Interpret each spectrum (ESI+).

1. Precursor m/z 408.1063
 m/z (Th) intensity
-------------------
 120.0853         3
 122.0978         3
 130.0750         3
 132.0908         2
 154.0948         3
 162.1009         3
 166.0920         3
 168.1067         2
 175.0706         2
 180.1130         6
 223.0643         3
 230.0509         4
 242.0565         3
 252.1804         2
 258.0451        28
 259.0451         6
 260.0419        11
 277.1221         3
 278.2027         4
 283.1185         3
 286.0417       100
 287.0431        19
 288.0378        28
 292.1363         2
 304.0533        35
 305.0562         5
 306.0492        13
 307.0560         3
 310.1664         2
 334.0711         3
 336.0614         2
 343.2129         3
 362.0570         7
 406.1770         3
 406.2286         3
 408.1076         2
Tentative formulas, best first: C14H22N3O9S+ (91% of fragment height). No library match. Retention time: 294 s.

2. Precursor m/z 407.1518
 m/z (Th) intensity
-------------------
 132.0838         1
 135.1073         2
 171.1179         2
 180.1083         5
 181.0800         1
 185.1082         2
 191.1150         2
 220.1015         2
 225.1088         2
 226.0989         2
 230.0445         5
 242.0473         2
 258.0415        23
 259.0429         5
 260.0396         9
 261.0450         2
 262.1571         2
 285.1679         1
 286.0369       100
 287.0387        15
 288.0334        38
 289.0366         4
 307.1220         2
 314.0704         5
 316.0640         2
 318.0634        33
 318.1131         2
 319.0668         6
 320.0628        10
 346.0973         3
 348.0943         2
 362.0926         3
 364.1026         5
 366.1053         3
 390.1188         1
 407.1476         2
Likely metal adduct ion. (p = 0.51). Retention time: 327 s.

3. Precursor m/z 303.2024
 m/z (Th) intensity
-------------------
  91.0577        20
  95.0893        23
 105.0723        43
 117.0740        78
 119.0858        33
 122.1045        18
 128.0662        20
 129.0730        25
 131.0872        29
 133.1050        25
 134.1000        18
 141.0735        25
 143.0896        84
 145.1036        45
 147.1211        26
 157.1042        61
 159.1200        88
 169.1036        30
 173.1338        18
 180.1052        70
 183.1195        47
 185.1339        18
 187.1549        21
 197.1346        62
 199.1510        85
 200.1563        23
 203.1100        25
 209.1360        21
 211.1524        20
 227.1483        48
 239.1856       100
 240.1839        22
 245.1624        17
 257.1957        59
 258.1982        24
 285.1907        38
Precursor loses H2O to 285.1907, CH2O2 to 257.1957, CH2O2 + H2O to 239.1856. No formula scored well. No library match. Retention time: 330 s.

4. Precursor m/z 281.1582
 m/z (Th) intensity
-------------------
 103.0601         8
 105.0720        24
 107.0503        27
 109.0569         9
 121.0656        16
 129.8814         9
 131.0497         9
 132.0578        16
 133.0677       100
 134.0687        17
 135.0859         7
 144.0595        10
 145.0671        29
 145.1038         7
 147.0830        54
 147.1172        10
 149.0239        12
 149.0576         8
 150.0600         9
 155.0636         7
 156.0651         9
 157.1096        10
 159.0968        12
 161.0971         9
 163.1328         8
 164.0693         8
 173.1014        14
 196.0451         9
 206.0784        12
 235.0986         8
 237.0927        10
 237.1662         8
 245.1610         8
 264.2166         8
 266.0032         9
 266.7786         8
Tentative formulas, best first: C16H25O2S+ (72% of fragment height). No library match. Retention time: 332 s.

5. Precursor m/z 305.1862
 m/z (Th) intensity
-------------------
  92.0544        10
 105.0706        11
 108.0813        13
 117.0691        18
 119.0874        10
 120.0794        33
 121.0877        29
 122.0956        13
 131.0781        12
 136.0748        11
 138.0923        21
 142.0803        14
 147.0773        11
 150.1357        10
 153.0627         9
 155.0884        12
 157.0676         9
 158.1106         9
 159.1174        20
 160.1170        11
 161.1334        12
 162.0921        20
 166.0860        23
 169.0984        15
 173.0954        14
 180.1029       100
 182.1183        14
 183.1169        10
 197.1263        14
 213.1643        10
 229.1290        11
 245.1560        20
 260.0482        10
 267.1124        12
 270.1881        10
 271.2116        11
Low-mass fragments fit 108.0813 C7H10N+. Tentative formulas, best first: C17H25N2O3+ (84% of fragment height). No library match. Retention time: 337 s.

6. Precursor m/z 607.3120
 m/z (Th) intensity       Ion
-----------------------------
 131.0442        11 C4H7N2O3+
 166.0856        18 C9H12NO2+
 168.1033        12 C9H14NO2+
 179.0706        11 C10H11O3+
 180.1016       100 C10H14NO2+
 181.0552        12
 215.1375        13 C10H19N2O3+
 293.1869        18
 298.1411        12
 299.1380        15
 299.1687        10
 301.1562        41
 302.1571        20
 303.1695        32
 305.1852        12
 315.1337        41
 317.1493        26
 320.1925        13
 339.2188        10
 343.1575        12
 356.1116        20 C19H18NO6+
 408.2253        13
 410.2098        11
 411.2118        10
 422.1927        10
 422.2234        11
 465.2180        12
 466.2290        15 C26H32N3O5+
 468.2492        18
 482.1521        12
 482.2209        25 C27H32NO7+
 484.2521        13 C31H34NO4+
 587.2717        10
 589.2892        12
 589.3683        11
 605.2081        15
C33H43N4O7+; most likely C33H42N4O7 as [M+H]+. No structure assigned. Likely class: Tetrapyrroles and derivatives. A better scan would help confirm this. (p = 0.83). Retention time: 337 s.

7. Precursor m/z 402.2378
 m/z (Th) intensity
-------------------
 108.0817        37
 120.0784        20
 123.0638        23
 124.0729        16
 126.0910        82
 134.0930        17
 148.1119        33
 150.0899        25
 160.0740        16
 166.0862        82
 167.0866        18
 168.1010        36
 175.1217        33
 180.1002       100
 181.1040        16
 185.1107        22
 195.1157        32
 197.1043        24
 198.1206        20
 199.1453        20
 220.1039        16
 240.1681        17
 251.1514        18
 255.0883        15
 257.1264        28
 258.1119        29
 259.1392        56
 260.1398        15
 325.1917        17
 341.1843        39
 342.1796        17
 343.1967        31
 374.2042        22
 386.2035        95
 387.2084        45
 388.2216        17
Precursor loses C2H4 to 374.2042. Low-mass fragments fit 108.0817 C7H10N+. No formula scored well. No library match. Retention time: 338 s.

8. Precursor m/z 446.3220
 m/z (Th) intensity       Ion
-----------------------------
 100.0748         4
 108.0787         1
 110.0668         1
 121.0615         3
 128.0695        20 C6H10NO2+
 129.0705         2
 130.0805         1
 134.0295         2
 136.0603         2
 140.1032         3
 146.0592         2
 147.1139         3
 149.1286         2
 150.0871         2
 156.1010         5 C8H14NO2+
 159.1137         2
 161.0897         1
 161.1304         7
 168.1000         3
 173.1298         3
 180.1000         7 C10H14NO2+
 191.1465         2
 213.1603         2
 255.2033         4
 271.2013         5
 272.2046         2
 273.2171        11
 274.2193         2
 288.0840         2
 305.1711         1
 325.1511         4
 410.3058         3
 428.3115       100 C27H42NO3+
 429.3140        33
 430.3260        53
 431.3281        10
Composition C27H44NO4+; not identified further. A better scan would help confirm this. (p = 0.97). Retention time: 339 s.

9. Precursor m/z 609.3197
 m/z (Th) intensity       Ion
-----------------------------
 120.0797         2
 124.0735         9
 164.0677         2
 168.1003         3
 180.0988       100 C5H14N3O4+
 181.1012        17
 182.0778         3
 210.0742         1
 246.1077         2
 273.1104         2
 293.1837         2
 299.1723         3
 301.1502         4
 302.1530         2
 303.1646        55 C12H23N4O5+
 303.2244         2
 304.1687        12
 305.1786         2
 306.1785         2
 310.0918         2
 315.1276         6
 316.1314         2
 317.1443        25 C12H21N4O6+
 318.1477         9
 318.1959         2
 319.1487         3
 332.1030         2
 344.1651         2
 345.1343         2
 347.1565         4
 348.1516         2
 468.2387         2
 482.2240         3
 484.2263         2
 486.2499         2
 593.3276         2
C33H45N4O7+; most likely C33H44N4O7 as [M+H]+. No structure assigned. Likely class: Tetrapyrroles and derivatives. (p = 0.84). Retention time: 341 s.
Ranked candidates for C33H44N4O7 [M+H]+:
- CCC1=C(C)C(Cc2[nH]c(Cc3[nH]c(CC4NC(=O)C(C)=C4CCO)c(C)c3CCC(=O)O)c(CCC(=O)O)c2C)NC1=O: 30%
- CC=C1C(=O)NC(Cc2[nH]c(Cc3[nH]c(=CC4NC(=O)C(C)C4CC)c(=CO)c3CCC(=O)O)c(CCC(=O)O)c2C)C1C: 4%
- CCC1C(=O)NC(Cc2[nH]c(Cc3[nH]c(C=C4NC(=O)C(C)C4CC)c(C)c3CCC(=O)O)c(CCC(=O)O)c2C)C1=CO: 4%
- other: 62%

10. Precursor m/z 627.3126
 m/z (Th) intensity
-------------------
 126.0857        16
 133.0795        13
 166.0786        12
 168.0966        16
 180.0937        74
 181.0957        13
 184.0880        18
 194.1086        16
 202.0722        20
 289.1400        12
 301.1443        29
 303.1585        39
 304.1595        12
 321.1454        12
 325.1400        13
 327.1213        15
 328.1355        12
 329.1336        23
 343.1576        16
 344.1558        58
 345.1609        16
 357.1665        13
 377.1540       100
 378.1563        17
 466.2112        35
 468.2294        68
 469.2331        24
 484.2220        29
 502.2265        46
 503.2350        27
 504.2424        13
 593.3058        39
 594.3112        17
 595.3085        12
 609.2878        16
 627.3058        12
No formula scored well. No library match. Retention time: 349 s.

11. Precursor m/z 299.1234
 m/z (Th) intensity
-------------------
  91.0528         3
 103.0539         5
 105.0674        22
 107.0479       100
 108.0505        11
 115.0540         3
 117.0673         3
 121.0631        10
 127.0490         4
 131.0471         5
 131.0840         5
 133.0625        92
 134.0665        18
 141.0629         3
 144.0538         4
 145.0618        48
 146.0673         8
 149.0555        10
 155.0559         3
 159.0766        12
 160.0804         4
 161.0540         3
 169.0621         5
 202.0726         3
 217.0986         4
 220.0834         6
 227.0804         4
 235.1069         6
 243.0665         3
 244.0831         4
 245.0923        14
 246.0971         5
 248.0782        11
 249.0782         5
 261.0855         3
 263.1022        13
Precursor loses 2 H2O to 263.1022, 3 H2O to 245.0923. Tentative formulas, best first: C13H19N2O6+ (88% of fragment height). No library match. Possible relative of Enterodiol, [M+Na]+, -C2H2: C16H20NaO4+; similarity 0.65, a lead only. Retention time: 360 s.

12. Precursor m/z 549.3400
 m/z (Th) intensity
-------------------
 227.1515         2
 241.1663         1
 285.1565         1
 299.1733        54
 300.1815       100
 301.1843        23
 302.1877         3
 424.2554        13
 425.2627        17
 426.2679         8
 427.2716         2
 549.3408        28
Best ion formula, uncertain: C32H43N4O4+. What was isolated is the M+2 isotope of that ion. (p = 0.58). Retention time: 362 s.

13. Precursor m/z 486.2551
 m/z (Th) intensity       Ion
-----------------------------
 108.0792         6 C7H10N+
 111.0428         5
 119.0835         7
 121.0614         6 C3H9N2O3+
 126.0890         5
 149.0925         5 C5H13N2O3+
 150.0878         6 C4H12N3O3+
 152.0682        47
 153.0693         7
 161.0968         5 C11H13O+
 161.1267         6 C7H17N2O2+
 166.0834        18 C4H12N3O4+
 168.0994        32 C4H14N3O4+
 169.0996         7 C13H13+
 180.0998        80
 181.1042        11
 189.1639         5 C14H21+
 194.0783       100 C5H12N3O5+
 195.0788        10
 205.1641         7
 227.1392         7 C11H19N2O3+
 253.1911         5 C14H25N2O2+
 257.0988         5 C19H13O+
 271.2032         7
 273.2177        10 C14H29N2O3+
 275.1702         7
 293.1811        10
 294.1926         5 C13H28NO6+
 316.1145         5 C17H18NO5+
 359.1582         8 C19H23N2O5+
 360.1461         9 C19H22NO6+
 381.2705         5
 428.3129         8
 429.3195         5
 430.3191         6
 472.3423         5
Best ion formula, uncertain: C26H36N3O6+. A better scan would help confirm this. (p = 0.70). Retention time: 362 s.

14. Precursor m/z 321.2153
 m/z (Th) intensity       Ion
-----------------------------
  93.0692         1
 108.0810         4
 109.0877         2
 119.0847         2
 120.0815         2
 121.0862         3
 122.0965         4 C8H12N+
 123.1025         2
 124.1095         2
 126.0890         5
 133.1003         4
 135.1054         1
 136.1116        88 C9H14N+
 137.1142         7
 150.0904         1
 150.1271         2
 151.1029         1
 160.1123         1
 161.0949         1
 167.0914         2
 168.1009         2
 178.1219        16 C11H16NO+
 179.1119         2
 179.1238         2
 180.1006         3
 181.1037         1
 194.1162         2
 196.0896         1
 196.1322       100 C11H18NO2+
 197.1340        16
 224.1452         1
 234.1479         1
 248.1625         1
 261.1943        17 C16H25N2O+
 262.1971         4
 321.2165         2 C18H29N2O3+ precursor
Best ion formula, uncertain: C18H29N2O3+. (p = 0.81). Retention time: 364 s.

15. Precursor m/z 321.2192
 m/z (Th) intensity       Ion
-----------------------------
 107.0762         1
 108.0817         8 C7H10N+
 109.0909         2
 119.0857         7  C9H11+
 120.0824         2
 121.0900         4
 122.0979         4
 123.1043         2
 124.1134         4
 126.0920         7 C7H12NO+
 134.0947         2
 135.1044         2
 136.0788         1
 136.1129        87 C9H14N+
 137.1153         9
 145.0986         1
 150.0945         4
 150.1284         4 C10H16N+
 151.1307         1
 160.1104         2
 161.0989         1
 167.0933         4
 168.1011         2
 178.1231        19 C11H16NO+
 179.1072         3
 179.1259         2
 194.1190         4
 195.1154         1
 196.1336       100 C11H18NO2+
 197.1361         9
 234.1494         1
 248.1620         1
 260.1694         1
 261.1967        15 C16H25N2O+
 262.1986         3
 321.2168         1 C18H29N2O3+ precursor
Best ion formula, uncertain: C18H29N2O3+. (p = 0.81). Retention time: 365 s.

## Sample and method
Source: Homo sapiens
Instrument: maXis
Study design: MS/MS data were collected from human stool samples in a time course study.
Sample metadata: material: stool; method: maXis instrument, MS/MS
Title: Human Stool Study from Human Stool
Repository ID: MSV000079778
